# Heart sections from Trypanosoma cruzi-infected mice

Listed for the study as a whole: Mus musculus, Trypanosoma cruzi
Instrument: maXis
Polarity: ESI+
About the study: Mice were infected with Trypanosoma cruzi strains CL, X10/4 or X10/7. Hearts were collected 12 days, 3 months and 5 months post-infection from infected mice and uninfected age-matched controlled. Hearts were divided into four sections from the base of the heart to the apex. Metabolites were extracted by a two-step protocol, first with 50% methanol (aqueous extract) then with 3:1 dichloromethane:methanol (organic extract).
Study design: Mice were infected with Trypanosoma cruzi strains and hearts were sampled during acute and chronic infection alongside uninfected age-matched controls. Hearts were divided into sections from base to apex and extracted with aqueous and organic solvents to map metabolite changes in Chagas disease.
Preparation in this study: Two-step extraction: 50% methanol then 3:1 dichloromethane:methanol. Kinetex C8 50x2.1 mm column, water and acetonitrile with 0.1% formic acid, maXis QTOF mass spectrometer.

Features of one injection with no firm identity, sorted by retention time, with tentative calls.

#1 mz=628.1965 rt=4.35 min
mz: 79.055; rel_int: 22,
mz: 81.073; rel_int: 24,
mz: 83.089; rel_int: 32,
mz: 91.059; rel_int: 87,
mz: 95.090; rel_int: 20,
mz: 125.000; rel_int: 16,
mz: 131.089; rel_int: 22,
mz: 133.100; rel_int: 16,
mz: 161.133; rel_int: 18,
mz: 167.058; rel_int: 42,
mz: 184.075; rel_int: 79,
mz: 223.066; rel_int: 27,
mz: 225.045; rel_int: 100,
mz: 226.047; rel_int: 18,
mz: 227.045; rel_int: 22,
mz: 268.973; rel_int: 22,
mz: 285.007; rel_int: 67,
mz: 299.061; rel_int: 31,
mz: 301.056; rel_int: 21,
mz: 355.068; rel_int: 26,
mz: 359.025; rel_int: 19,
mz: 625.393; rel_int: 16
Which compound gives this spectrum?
Low-mass fragments fit 161.133 C12H17+, 79.055 C6H7+.

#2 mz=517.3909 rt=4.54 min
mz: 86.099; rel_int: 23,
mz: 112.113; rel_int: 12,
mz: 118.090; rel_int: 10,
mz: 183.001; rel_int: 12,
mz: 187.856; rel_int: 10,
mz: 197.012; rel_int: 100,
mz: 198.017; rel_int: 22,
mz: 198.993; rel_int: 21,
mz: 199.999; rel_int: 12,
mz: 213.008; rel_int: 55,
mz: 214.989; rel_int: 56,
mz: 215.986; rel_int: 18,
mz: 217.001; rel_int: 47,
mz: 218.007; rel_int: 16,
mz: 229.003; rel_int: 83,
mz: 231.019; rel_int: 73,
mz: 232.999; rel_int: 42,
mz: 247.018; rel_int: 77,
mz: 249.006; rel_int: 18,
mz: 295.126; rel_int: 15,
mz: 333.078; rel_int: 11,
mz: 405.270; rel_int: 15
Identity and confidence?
Low-mass fragments fit 112.113 C7H14N+.

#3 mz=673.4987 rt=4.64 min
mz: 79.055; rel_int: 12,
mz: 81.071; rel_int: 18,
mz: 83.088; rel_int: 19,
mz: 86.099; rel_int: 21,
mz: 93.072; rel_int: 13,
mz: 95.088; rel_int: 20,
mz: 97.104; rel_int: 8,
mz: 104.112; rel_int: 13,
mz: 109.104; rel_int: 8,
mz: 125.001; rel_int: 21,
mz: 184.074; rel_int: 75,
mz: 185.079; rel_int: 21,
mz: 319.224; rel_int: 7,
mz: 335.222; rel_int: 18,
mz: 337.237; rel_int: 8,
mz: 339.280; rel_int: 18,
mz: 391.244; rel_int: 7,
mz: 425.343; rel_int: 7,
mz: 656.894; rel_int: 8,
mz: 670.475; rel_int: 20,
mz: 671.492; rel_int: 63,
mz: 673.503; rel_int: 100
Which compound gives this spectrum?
Low-mass fragments fit 81.071 C6H9+, 79.055 C6H7+.

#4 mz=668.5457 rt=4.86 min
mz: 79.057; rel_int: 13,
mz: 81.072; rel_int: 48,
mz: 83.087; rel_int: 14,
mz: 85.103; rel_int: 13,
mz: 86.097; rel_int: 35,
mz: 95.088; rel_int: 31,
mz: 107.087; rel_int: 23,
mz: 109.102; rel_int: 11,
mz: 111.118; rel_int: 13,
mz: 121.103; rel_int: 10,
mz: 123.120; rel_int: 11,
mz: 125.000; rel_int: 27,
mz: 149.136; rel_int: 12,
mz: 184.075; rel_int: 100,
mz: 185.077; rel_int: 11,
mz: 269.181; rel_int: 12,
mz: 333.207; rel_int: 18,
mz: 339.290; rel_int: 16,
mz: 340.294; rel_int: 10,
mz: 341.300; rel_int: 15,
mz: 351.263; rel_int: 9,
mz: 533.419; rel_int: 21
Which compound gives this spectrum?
Low-mass fragments fit 111.118 C8H15+, 109.102 C8H13+, 107.087 C8H11+, 86.097 C5H12N+, 85.103 C6H13+.

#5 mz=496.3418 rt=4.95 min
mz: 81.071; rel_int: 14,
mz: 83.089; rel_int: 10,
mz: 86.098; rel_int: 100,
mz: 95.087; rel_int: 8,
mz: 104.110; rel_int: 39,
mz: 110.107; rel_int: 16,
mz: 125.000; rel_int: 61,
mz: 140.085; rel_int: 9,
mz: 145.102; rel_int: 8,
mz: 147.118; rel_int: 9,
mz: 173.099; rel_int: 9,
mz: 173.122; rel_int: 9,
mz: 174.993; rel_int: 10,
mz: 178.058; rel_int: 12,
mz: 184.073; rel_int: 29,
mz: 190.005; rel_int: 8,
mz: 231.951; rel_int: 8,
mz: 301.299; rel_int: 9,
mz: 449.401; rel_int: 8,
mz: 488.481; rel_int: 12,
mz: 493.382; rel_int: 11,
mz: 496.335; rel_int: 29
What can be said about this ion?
Composition C24H51NO7P+; not identified further. Much of the strong signal is not assigned to this ion.

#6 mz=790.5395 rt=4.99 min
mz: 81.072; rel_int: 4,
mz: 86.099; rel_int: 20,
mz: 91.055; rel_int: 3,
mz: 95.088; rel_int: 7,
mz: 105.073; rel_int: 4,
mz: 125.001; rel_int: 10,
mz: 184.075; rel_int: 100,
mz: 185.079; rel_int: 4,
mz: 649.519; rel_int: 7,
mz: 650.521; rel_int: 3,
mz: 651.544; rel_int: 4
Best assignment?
Ion formula probably C45H77NO8P+. Estimated probability 0.86.

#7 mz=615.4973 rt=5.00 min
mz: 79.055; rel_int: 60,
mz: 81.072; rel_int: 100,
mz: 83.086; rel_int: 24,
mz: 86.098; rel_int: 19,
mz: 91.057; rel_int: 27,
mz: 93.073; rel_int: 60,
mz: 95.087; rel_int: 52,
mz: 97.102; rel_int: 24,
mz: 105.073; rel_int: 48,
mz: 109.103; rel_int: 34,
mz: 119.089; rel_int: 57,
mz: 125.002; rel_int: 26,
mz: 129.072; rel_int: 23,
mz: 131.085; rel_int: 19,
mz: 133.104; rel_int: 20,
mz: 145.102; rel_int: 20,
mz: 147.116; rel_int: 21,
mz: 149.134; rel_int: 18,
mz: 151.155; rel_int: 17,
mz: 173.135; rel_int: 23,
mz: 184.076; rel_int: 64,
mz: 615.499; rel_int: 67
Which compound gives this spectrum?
Low-mass fragments fit 149.134 C11H17+, 145.102 C11H13+, 109.103 C8H13+, 97.102 C7H13+, 95.087 C7H11+, 86.098 C5H12N+, 83.086 C6H11+, 79.055 C6H7+.

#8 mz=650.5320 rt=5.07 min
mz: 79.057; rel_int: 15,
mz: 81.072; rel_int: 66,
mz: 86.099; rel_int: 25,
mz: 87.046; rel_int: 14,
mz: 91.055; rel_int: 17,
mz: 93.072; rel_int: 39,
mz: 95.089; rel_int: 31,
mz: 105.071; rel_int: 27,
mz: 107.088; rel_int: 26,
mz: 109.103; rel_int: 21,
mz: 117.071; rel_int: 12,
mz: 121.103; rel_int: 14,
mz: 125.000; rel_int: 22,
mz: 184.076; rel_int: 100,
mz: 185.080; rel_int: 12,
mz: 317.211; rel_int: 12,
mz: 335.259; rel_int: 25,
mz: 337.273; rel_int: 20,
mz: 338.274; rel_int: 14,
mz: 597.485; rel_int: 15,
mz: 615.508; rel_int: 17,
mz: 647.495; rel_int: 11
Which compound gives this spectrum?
Low-mass fragments fit 105.071 C8H9+, 91.055 C7H7+.

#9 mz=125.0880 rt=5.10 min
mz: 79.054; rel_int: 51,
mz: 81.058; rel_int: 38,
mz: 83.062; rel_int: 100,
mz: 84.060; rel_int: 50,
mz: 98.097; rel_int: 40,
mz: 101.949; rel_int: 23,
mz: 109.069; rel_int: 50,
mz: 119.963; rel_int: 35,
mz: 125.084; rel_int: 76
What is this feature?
Unknown.

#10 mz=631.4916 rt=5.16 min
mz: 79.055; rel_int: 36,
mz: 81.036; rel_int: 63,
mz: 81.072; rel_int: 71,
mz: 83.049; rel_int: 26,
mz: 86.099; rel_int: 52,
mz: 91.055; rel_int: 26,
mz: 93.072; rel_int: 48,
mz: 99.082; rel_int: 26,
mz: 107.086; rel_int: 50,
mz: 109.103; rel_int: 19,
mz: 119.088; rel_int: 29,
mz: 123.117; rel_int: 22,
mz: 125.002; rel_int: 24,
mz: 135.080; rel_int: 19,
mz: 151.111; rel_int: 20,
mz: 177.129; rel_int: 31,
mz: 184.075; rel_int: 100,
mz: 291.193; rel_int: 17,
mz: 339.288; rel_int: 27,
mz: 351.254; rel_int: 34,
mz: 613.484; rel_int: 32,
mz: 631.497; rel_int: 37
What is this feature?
Neutral losses: H2O to 613.484. Low-mass fragments fit 123.117 C9H15+, 107.086 C8H11+, 99.082 C6H11O+, 91.055 C7H7+, 79.055 C6H7+.

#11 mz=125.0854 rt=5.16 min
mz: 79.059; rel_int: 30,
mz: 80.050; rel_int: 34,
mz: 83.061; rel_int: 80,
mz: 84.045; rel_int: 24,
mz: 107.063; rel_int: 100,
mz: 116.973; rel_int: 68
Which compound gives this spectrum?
Low-mass fragments fit 84.045 C4H6NO+, 80.050 C5H6N+.

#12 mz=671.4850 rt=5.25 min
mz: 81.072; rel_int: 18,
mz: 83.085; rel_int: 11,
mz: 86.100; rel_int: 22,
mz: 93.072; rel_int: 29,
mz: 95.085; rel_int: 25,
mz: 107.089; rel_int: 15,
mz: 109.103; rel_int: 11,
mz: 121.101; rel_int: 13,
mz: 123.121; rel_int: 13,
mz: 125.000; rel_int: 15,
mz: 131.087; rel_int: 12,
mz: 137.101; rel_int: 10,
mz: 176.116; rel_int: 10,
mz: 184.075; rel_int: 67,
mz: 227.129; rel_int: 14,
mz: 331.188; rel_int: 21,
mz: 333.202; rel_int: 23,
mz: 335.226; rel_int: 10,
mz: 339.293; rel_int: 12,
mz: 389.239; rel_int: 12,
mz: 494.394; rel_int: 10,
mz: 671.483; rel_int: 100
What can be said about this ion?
Low-mass fragments fit 83.085 C6H11+.

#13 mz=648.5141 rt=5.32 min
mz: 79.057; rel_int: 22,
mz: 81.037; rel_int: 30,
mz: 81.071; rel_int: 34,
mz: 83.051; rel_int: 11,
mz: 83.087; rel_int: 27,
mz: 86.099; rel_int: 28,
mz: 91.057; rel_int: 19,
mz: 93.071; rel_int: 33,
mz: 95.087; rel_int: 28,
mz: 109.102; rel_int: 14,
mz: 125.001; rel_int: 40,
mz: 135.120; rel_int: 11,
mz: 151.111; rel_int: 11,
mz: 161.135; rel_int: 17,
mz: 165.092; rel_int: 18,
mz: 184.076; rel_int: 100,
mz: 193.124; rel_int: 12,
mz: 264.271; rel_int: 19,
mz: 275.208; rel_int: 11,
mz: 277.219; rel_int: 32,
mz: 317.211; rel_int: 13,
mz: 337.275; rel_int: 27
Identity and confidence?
Low-mass fragments fit 109.102 C8H13+, 95.087 C7H11+, 93.071 C7H9+, 83.051 C5H7O+, 81.071 C6H9+.

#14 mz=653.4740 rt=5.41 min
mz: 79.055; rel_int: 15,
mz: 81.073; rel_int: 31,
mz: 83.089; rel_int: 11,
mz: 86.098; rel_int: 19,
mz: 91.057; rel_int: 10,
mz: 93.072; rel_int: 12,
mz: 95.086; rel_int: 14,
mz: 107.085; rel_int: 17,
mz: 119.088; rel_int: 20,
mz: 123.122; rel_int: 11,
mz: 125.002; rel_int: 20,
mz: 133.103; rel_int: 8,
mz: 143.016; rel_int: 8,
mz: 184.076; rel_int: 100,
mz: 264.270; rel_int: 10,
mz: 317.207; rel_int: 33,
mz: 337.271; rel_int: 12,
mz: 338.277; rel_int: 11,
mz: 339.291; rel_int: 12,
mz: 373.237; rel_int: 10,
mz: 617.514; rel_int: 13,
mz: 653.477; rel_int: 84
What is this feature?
Low-mass fragments fit 95.086 C7H11+, 86.098 C5H12N+, 79.055 C6H7+.

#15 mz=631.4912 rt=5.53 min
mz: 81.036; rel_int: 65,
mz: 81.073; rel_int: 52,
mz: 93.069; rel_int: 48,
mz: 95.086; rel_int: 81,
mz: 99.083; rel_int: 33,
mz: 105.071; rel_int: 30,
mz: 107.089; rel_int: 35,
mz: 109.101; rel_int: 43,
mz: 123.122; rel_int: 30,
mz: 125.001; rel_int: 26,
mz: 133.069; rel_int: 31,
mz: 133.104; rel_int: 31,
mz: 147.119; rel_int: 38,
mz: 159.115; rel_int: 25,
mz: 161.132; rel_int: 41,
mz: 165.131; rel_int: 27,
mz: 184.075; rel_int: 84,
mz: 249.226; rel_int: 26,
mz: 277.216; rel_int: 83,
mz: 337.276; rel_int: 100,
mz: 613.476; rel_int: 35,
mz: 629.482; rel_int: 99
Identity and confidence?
Neutral losses: H2O to 613.476. Low-mass fragments fit 95.086 C7H11+.

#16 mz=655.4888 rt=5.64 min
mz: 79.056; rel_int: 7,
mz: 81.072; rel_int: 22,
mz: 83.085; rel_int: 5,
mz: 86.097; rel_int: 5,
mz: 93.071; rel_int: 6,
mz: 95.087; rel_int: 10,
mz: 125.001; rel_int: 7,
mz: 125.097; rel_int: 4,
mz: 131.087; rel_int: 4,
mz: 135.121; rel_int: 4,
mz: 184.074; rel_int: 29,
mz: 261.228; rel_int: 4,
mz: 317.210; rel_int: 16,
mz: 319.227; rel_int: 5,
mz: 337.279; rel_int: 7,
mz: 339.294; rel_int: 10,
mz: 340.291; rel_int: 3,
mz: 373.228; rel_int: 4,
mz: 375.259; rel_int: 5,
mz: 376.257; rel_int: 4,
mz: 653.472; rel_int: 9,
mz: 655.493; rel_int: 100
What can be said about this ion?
Low-mass fragments fit 95.087 C7H11+, 93.071 C7H9+, 86.097 C5H12N+, 83.085 C6H11+.

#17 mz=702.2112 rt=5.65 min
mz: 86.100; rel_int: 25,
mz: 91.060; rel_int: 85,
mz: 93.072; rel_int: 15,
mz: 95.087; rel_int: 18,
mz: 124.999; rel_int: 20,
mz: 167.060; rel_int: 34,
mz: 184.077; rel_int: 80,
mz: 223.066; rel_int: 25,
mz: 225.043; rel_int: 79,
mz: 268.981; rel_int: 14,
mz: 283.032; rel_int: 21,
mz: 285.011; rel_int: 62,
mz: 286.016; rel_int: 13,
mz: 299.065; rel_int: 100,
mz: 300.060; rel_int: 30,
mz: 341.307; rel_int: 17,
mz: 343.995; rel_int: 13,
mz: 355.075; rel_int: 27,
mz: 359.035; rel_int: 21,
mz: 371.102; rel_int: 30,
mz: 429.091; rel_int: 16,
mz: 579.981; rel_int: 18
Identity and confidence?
Likely siloxane background ion. Estimated probability 0.95.

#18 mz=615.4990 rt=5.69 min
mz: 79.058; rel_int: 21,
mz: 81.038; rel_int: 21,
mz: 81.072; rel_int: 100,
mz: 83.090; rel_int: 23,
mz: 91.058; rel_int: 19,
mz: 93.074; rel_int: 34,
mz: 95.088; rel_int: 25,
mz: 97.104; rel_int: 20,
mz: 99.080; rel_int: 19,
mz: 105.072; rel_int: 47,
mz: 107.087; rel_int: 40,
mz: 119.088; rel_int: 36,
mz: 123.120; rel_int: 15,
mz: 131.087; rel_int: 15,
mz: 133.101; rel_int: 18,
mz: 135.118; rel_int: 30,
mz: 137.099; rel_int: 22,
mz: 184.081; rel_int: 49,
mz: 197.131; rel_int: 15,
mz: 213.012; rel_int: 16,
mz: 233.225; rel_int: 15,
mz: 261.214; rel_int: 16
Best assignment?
Low-mass fragments fit 135.118 C10H15+, 107.087 C8H11+.

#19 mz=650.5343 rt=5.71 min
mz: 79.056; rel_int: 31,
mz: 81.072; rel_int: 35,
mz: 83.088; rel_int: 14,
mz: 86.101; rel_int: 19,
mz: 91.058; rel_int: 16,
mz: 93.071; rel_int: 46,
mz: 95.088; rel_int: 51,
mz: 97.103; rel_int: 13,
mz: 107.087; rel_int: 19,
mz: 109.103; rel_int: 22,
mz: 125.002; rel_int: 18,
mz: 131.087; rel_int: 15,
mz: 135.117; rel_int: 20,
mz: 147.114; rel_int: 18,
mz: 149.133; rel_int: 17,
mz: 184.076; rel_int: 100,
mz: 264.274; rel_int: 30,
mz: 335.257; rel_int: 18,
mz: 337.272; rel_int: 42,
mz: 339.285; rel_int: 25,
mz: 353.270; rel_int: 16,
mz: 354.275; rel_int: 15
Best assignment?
Low-mass fragments fit 135.117 C10H15+, 109.103 C8H13+, 107.087 C8H11+, 93.071 C7H9+, 79.056 C6H7+.

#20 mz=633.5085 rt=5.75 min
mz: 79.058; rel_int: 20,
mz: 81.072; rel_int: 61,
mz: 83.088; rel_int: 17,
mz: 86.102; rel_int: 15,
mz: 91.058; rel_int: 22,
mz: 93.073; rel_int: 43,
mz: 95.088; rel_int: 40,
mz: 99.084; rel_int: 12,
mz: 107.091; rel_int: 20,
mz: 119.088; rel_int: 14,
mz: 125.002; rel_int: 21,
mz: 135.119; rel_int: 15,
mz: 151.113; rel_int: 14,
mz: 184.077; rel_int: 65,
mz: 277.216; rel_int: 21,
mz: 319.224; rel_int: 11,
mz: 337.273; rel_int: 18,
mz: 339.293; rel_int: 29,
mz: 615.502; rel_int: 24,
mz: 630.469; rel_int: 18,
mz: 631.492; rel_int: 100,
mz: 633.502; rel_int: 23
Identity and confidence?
Neutral losses: H2O to 615.502. Low-mass fragments fit 151.113 C10H15O+.

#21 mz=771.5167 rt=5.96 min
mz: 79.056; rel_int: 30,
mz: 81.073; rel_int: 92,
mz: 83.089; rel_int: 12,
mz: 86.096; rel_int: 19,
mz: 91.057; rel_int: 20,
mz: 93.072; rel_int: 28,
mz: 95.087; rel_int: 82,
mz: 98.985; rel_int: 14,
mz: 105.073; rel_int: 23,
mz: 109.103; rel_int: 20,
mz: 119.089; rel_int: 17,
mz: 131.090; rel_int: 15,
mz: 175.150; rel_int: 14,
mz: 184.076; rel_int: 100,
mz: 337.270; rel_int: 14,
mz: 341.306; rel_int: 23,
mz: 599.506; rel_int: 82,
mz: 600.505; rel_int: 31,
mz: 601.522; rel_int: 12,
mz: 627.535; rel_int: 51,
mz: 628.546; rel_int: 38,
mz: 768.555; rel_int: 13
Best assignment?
Low-mass fragments fit 109.103 C8H13+, 95.087 C7H11+, 86.096 C5H12N+, 79.056 C6H7+.

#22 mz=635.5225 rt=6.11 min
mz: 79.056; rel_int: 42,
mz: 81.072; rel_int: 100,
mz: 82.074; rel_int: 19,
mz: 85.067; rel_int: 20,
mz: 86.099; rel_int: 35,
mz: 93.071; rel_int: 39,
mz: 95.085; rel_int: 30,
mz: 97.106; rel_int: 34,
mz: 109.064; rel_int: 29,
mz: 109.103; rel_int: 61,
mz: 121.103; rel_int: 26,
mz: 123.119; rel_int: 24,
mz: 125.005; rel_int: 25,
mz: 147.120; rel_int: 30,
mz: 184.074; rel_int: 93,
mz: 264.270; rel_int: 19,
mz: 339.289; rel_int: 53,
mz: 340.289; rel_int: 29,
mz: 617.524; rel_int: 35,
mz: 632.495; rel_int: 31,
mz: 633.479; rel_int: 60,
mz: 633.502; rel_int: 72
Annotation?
Low-mass fragments fit 121.103 C9H13+, 93.071 C7H9+.
